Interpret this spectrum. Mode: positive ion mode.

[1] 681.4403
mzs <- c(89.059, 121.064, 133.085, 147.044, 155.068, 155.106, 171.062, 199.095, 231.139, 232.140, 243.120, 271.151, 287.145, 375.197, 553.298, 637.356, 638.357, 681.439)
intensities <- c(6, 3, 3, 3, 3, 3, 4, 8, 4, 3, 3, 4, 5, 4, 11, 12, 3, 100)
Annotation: Low-mass fragments fit 155.106 C9H15O2+, 89.059 C4H9O2+. No confident formula. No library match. Eluted at 815 s.

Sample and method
Source: Ostreopsis
MS platform: LTQ Orbitrap Elite
Study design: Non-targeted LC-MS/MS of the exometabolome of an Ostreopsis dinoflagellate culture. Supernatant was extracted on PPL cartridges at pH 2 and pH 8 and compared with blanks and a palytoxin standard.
Method: high m/z range
Material: culture supernatant
Extract: PPL solid phase extraction at pH 8
Dataset: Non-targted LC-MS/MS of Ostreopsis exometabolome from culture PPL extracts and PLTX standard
